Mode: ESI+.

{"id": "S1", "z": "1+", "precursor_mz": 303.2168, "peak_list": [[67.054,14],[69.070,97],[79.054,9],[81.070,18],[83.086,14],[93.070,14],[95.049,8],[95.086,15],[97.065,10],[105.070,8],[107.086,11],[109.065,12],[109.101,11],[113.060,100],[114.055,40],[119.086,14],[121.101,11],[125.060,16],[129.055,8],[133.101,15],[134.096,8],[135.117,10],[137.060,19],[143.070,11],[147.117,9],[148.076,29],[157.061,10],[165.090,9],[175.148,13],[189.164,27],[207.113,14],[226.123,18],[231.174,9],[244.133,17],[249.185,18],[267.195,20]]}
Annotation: Likely formula C16H30O5 ([M+H]+, ion C16H31O5+). Confidence 0.85. Observed at 4.6 min.
Peaks: 267.195 C16H27O3+; 249.185 C16H25O2+; 231.174 C16H23O+; 189.164 C14H21+; 175.148 C13H19+; 147.117 C11H15+; 143.070 C7H11O3+; 137.060 C8H9O2+; 135.117 C10H15+; 133.101 C10H13+; 129.055 C6H9O3+; 125.060 C7H9O2+; 121.101 C9H13+; 119.086 C9H11+; 113.060 C6H9O2+; 109.101 C8H13+; 109.065 C7H9O+; 107.086 C8H11+; 105.070 C8H9+; 97.065 C6H9O+; 95.086 C7H11+; 95.049 C6H7O+; 93.070 C7H9+; 83.086 C6H11+; 81.070 C6H9+; 79.054 C6H7+; 69.070 C5H9+; 67.054 C5H7+

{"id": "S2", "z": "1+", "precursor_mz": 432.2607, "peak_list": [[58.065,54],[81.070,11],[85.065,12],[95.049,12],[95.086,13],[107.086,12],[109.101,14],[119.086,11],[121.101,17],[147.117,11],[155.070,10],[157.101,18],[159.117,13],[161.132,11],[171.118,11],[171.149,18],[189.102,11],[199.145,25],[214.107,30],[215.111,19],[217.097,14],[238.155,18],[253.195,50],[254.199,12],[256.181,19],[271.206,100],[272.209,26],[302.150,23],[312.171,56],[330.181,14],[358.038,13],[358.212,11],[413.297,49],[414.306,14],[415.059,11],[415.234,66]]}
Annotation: Likely Tentoxin, CC(C)CC1NC(=O)C(C)N(C)C(=O)CNC(=O)C(=Cc2ccccc2)N(C)C1=O or a close isomer (C22H30N4O4, [M+NH4]+). Confidence 0.79. Observed at 4.6 min.
Chance of each structure for C22H30N4O4 [M+NH4]+: 0.79 Tentoxin, CC(C)CC1NC(=O)C(C)N(C)C(=O)CNC(=O)C(=Cc2ccccc2)N(C)C1=O; 0.21 not listed
Peaks: 415.234 C22H31N4O4+; 358.212 C20H28N3O3+; 330.181 C18H24N3O3+; 312.171 C18H22N3O2+; 302.150 C16H20N3O3+; 271.206 C19H27O+; 256.181 C16H22N3+; 253.195 C19H25+; 238.155 C12H20N3O2+; 217.097 C12H13N2O2+; 214.107 C10H16NO4+; 199.145 C10H19N2O2+; 189.102 C11H13N2O+; 171.149 C9H19N2O+; 161.132 C12H17+; 159.117 C12H15+; 157.101 C12H13+; 155.070 C8H11O3+; 147.117 C11H15+; 121.101 C9H13+; 119.086 C9H11+; 109.101 C8H13+; 107.086 C8H11+; 95.086 C7H11+; 95.049 C6H7O+; 85.065 C5H9O+; 81.070 C6H9+; 58.065 C3H8N+

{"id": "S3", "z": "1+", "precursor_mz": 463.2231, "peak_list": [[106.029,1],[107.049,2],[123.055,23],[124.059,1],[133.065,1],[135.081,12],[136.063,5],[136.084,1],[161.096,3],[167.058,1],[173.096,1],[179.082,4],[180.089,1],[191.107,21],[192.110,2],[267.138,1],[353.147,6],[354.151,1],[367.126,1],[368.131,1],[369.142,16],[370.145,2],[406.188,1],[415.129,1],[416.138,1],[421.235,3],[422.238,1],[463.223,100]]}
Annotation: Likely formula C27H31N2O5 ([M]+, ion C27H31N2O5+). Class: Benzene and substituted derivatives. Confidence 0.77. Observed at 4.5 min.
Chance of each structure for C27H31N2O5 [M]+: 0.13 CC(C)(c1ccc(OCC(O)C[n+]2cccc(C(N)=O)c2)cc1)c1ccc(OCC2CO2)cc1 (in silico); 0.87 not listed
Peaks: 463.223 precursor; 191.107 C12H15O2+; 179.082 C9H11N2O2+; 173.096 C12H13O+; 161.096 C11H13O+; 136.063 C7H8N2O+•; 135.081 C9H11O+; 123.055 C6H7N2O+; 107.049 C7H7O+; 106.029 C6H4NO+

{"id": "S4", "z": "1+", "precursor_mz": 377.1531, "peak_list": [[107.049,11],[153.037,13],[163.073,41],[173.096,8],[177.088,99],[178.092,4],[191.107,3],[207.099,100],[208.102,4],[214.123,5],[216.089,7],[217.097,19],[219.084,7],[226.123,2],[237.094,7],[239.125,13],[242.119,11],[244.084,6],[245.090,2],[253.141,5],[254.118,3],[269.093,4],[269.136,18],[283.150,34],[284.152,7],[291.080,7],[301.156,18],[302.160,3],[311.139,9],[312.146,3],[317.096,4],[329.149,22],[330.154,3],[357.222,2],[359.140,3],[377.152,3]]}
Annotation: Neutral losses: CH4S to 329.149. Low-mass fragments fit 107.049 C7H7O+. Observed at 4.6 min.

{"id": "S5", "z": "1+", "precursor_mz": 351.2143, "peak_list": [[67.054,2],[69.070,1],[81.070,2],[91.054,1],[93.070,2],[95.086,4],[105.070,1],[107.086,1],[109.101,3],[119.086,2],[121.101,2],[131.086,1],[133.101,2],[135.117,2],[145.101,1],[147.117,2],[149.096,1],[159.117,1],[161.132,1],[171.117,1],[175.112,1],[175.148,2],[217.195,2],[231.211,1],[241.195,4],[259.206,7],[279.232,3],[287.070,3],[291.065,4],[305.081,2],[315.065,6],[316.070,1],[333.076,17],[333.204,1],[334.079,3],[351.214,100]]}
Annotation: Likely formula C18H32O5 ([M+Na]+, ion C18H32NaO5+). Observed at 4.6 min.

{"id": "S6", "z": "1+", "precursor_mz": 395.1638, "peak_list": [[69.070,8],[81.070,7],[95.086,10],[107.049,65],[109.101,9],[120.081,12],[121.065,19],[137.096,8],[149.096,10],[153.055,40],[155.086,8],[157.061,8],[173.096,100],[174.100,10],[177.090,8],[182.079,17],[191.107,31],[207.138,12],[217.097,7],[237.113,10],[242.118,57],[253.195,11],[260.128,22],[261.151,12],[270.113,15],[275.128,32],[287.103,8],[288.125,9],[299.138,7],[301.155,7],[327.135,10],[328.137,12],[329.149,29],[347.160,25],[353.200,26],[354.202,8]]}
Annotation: Neutral losses: CH4S to 347.160. Ranked ion formulas (unconfirmed): C19H27N2O5S+, score 0.58. The first would be C19H26N2O5S as [M+H]+. Under C19H27N2O5S+: fragments: 347.160 C18H23N2O5+, 329.149 C18H21N2O4+, 327.135 C18H19N2O4+, 301.155 C17H21N2O3+, 299.138 C17H19N2O3+, 287.103 C15H15N2O4+, 275.128 C16H19O4+, 270.113 C16H16NO3+, 260.128 C15H18NO3+, 242.118 C15H16NO2+, 237.113 C13H17O4+, 217.097 C12H13N2O2+, 207.138 C13H19O2+, 191.107 C12H15O2+, 173.096 C12H13O+, 157.061 C6H9N2O3+, 155.086 C12H11+, 153.055 C8H9O3+, 149.096 C10H13O+, 137.096 C9H13O+, 121.065 C8H9O+, 120.081 C8H10N+, 109.101 C8H13+, 107.049 C7H7O+, 95.086 C7H11+, 81.070 C6H9+, 69.070 C5H9+. Observed at 4.6 min.

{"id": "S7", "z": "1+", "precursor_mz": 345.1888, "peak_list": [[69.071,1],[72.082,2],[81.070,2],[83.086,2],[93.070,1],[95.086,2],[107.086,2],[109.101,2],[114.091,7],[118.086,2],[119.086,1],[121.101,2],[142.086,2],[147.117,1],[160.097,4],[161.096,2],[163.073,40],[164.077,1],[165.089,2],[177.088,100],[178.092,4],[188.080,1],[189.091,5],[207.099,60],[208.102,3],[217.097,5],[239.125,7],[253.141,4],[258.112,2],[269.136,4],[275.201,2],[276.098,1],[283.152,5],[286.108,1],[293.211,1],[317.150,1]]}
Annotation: Best ion formula, uncertain: C13H25N6O5+. Another ion of the same compound would help confirm this. Confidence 0.58. Observed at 4.5 min.
Peaks: 283.152 C11H19N6O3+; 253.141 C10H17N6O2+; 239.125 C9H15N6O2+; 177.088 C7H9N6+; 163.073 C6H7N6+; 160.097 C7H14NO3+; 114.091 C6H12NO+

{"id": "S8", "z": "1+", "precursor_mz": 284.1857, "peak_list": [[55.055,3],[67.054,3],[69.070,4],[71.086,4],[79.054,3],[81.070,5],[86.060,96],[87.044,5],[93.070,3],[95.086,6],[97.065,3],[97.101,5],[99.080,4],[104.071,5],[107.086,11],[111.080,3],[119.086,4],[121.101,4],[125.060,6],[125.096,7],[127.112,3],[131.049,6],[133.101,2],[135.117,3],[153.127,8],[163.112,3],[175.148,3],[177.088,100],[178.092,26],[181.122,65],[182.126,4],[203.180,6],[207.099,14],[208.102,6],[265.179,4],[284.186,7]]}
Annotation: Best ion formula, uncertain: C15H26NO4+. Confidence 0.78. Observed at 4.5 min.
Peaks: 284.186 precursor; 181.122 C11H17O2+; 153.127 C10H17O+; 131.049 C9H7O+; 125.096 C8H13O+; 125.060 C7H9O2+; 107.086 C8H11+; 104.071 C4H10NO2+; 99.080 C6H11O+; 97.101 C7H13+; 95.086 C7H11+; 87.044 C4H7O2+; 86.060 C4H8NO+; 81.070 C6H9+; 69.070 C5H9+

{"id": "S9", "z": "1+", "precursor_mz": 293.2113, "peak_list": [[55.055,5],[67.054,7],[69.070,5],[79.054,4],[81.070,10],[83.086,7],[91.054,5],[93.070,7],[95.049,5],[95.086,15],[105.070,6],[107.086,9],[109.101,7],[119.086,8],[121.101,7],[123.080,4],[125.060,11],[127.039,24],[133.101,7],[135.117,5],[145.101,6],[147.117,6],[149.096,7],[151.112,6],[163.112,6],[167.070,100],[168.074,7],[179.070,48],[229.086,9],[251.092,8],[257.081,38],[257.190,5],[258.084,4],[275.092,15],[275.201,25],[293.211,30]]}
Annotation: Ion formula C18H29O3+; adduct and structure open. This scan alone may not settle the call. Confidence 0.98. Observed at 4.6 min.
Peaks: 293.211 precursor; 275.201 C18H27O2+; 257.190 C18H25O+; 179.070 C10H11O3+; 167.070 C9H11O3+; 163.112 C11H15O+; 151.112 C10H15O+; 149.096 C10H13O+; 147.117 C11H15+; 145.101 C11H13+; 135.117 C10H15+; 133.101 C10H13+; 127.039 C6H7O3+; 125.060 C7H9O2+; 123.080 C8H11O+; 121.101 C9H13+; 119.086 C9H11+; 109.101 C8H13+; 107.086 C8H11+; 105.070 C8H9+; 95.086 C7H11+; 95.049 C6H7O+; 93.070 C7H9+; 91.054 C7H7+; 83.086 C6H11+; 81.070 C6H9+; 79.054 C6H7+; 69.070 C5H9+; 67.054 C5H7+; 55.055 C4H7+

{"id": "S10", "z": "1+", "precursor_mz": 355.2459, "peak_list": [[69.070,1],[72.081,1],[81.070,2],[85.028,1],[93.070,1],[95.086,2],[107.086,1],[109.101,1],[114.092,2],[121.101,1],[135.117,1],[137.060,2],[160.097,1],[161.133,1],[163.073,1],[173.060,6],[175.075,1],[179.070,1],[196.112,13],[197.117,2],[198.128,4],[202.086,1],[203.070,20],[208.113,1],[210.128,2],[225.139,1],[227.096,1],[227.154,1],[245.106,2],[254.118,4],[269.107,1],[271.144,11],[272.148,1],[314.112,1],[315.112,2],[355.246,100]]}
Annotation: Best ion formula, uncertain: C18H36NaO5+. Another ion of the same compound would help confirm this. Observed at 4.5 min.

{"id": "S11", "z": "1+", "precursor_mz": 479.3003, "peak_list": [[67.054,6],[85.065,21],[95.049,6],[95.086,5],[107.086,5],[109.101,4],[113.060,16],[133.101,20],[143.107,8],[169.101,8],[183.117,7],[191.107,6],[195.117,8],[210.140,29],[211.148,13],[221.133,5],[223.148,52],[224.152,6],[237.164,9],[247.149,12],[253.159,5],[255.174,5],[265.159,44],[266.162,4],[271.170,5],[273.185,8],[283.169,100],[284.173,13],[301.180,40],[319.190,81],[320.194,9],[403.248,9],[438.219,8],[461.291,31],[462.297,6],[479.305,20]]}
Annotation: Likely formula C27H42O7 ([M+H]+, ion C27H43O7+). Class: Steroids and steroid derivatives. Confidence 0.99. Observed at 4.6 min.
Peaks: 479.305 precursor; 461.291 C27H41O6+; 403.248 C24H35O5+; 319.190 C19H27O4+; 301.180 C19H25O3+; 273.185 C18H25O2+; 271.170 C18H23O2+; 255.174 C18H23O+; 253.159 C18H21O+; 247.149 C19H19+; 237.164 C18H21+; 223.148 C17H19+; 221.133 C17H17+; 211.148 C16H19+; 210.140 C16H18+•; 195.117 C15H15+; 191.107 C12H15O2+; 183.117 C14H15+; 169.101 C13H13+; 143.107 C8H15O2+; 133.101 C10H13+; 113.060 C6H9O2+; 109.101 C8H13+; 107.086 C8H11+; 95.086 C7H11+; 95.049 C6H7O+; 85.065 C5H9O+; 67.054 C5H7+

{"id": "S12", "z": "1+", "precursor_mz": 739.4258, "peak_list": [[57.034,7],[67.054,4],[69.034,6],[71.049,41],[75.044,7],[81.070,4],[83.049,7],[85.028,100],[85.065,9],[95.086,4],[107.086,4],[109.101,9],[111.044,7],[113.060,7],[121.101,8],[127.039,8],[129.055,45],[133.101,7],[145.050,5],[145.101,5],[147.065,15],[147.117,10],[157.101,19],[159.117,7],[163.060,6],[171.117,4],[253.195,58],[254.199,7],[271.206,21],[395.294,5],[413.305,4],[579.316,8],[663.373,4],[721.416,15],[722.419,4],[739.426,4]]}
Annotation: Tentatively CC1OC(OC2C(OC3CCC4(C)C(=CCC5C4CCC4(C)C5CC5OC6(CCC(CO)CO6)C(C)C54)C3)OC(CO)C(O)C2O)C(O)C(O)C1O or a related isomer (C39H62O13, [M+H]+). Class: Steroids and steroid derivatives. Confidence 0.52. Observed at 4.5 min.
Peaks: 739.426 precursor; 721.416 C39H61O12+; 663.373 C36H55O11+; 579.316 C31H47O10+; 413.305 C27H41O3+; 395.294 C27H39O2+; 271.206 C19H27O+; 253.195 C19H25+; 163.060 C6H11O5+; 159.117 C12H15+; 157.101 C12H13+; 147.117 C11H15+; 147.065 C6H11O4+; 145.101 C11H13+; 145.050 C6H9O4+; 133.101 C10H13+; 129.055 C6H9O3+; 127.039 C6H7O3+; 121.101 C9H13+; 113.060 C6H9O2+; 111.044 C6H7O2+; 109.101 C8H13+; 107.086 C8H11+; 95.086 C7H11+; 85.065 C5H9O+; 85.028 C4H5O2+; 83.049 C5H7O+; 81.070 C6H9+; 75.044 C3H7O2+; 71.049 C4H7O+; 69.034 C4H5O+; 67.054 C5H7+; 57.034 C3H5O+

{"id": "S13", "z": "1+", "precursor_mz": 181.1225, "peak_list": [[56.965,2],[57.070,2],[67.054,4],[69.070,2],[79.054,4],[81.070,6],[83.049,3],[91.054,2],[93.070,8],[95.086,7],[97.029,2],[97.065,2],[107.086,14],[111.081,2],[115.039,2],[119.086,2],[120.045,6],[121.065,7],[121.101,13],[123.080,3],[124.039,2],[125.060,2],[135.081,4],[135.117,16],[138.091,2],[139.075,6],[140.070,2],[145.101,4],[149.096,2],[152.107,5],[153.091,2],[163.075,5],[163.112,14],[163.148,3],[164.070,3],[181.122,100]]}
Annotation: [M+H]+ of C11H16O2, probably Dihydroactinidiolide, CC1(C)CCCC2(C)OC(=O)C=C12. Class: Benzofurans. Confidence 0.79. Observed at 4.6 min.
Chance of each structure for C11H16O2 [M+H]+: 0.79 Dihydroactinidiolide, CC1(C)CCCC2(C)OC(=O)C=C12; 0.21 not listed
Peaks: 181.122 precursor; 163.112 C11H15O+; 153.091 C9H13O2+; 149.096 C10H13O+; 145.101 C11H13+; 139.075 C8H11O2+; 135.117 C10H15+; 135.081 C9H11O+; 125.060 C7H9O2+; 123.080 C8H11O+; 121.101 C9H13+; 121.065 C8H9O+; 119.086 C9H11+; 111.081 C7H11O+; 107.086 C8H11+; 97.065 C6H9O+; 97.029 C5H5O2+; 95.086 C7H11+; 93.070 C7H9+; 91.054 C7H7+; 83.049 C5H7O+; 81.070 C6H9+; 79.054 C6H7+; 69.070 C5H9+; 67.054 C5H7+; 57.070 C4H9+

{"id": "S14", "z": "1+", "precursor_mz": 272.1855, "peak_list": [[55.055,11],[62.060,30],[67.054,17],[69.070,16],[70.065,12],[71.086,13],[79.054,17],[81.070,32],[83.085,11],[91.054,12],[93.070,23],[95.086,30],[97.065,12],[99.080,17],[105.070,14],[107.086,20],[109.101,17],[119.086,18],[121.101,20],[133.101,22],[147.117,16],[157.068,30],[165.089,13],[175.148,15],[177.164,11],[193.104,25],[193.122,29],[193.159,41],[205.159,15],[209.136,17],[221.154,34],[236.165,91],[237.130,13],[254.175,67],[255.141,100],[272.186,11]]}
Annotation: Best ion formula, uncertain: C14H26NO4+. Confidence 0.57. Observed at 4.6 min.
Peaks: 272.186 precursor; 254.175 C14H24NO3+; 236.165 C14H22NO2+; 193.159 C13H21O+; 193.122 C12H17O2+; 177.164 C13H21+; 175.148 C13H19+; 147.117 C11H15+; 133.101 C10H13+; 121.101 C9H13+; 119.086 C9H11+; 109.101 C8H13+; 107.086 C8H11+; 105.070 C8H9+; 99.080 C6H11O+; 97.065 C6H9O+; 95.086 C7H11+; 93.070 C7H9+; 91.054 C7H7+; 83.085 C6H11+; 81.070 C6H9+; 79.054 C6H7+; 71.086 C5H11+; 70.065 C4H8N+; 69.070 C5H9+; 67.054 C5H7+; 62.060 C2H8NO+; 55.055 C4H7+

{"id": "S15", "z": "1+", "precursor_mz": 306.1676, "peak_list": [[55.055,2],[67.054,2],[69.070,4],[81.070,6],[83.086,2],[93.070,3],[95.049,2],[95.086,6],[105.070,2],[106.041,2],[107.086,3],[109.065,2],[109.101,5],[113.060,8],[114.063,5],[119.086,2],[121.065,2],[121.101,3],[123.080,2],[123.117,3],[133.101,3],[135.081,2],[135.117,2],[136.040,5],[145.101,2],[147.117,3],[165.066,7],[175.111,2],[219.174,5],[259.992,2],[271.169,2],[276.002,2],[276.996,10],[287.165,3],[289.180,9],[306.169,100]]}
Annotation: Best ion formula, uncertain: C15H25NNaO4+. Another ion of the same compound would help confirm this. Confidence 0.81. Observed at 4.6 min.
Peaks: 306.169 precursor; 219.174 C15H23O+; 175.111 C12H15O+; 147.117 C11H15+; 145.101 C11H13+; 136.040 C7H6NO2+; 135.117 C10H15+; 135.081 C9H11O+; 133.101 C10H13+; 123.117 C9H15+; 123.080 C8H11O+; 121.101 C9H13+; 121.065 C8H9O+; 119.086 C9H11+; 113.060 C6H9O2+; 109.101 C8H13+; 109.065 C7H9O+; 107.086 C8H11+; 106.041 C7H6O+•; 105.070 C8H9+; 95.086 C7H11+; 95.049 C6H7O+; 93.070 C7H9+; 83.086 C6H11+; 81.070 C6H9+; 69.070 C5H9+; 67.054 C5H7+; 55.055 C4H7+

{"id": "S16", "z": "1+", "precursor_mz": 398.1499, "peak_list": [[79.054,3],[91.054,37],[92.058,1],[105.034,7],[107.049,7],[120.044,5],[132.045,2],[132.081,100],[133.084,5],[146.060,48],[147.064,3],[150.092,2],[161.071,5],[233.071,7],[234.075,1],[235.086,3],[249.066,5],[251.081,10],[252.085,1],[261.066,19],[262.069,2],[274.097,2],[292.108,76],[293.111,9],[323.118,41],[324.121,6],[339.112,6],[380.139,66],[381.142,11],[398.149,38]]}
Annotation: [M+H]+ of C24H19N3O3, probably benzomalvin E, CN1C(=O)c2ccccc2-n2c(nc3ccccc3c2=O)C1C(O)c1ccccc1. Class: Pyrimidodiazepines. Confidence 0.72. Observed at 4.6 min.
Chance of each structure for C24H19N3O3 [M+H]+: 0.72 benzomalvin E, CN1C(=O)c2ccccc2-n2c(nc3ccccc3c2=O)C1C(O)c1ccccc1; 0.28 not listed
Peaks: 398.149 precursor; 380.139 C24H18N3O2+; 339.112 C22H15N2O2+; 323.118 C22H15N2O+; 292.108 C17H14N3O2+; 261.066 C16H9N2O2+; 251.081 C15H11N2O2+; 249.066 C15H9N2O2+; 233.071 C15H9N2O+; 161.071 C9H9N2O+; 146.060 C9H8NO+; 132.081 C9H10N+; 120.044 C7H6NO+; 107.049 C7H7O+; 105.034 C7H5O+ benzoyl; 91.054 C7H7+ benzyl/tropylium

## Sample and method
Study organism: Alternaria
Mass spectrometer: Q Exactive
Preparation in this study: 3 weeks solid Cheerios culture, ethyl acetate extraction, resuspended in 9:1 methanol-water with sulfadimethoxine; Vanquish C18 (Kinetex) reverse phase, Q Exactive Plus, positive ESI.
Extract: ethyl acetate
Method: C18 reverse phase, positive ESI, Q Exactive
Time: 3 weeks
Material: fungal culture extract
Study: Chemical and Genetic Fungal Diversity
MassIVE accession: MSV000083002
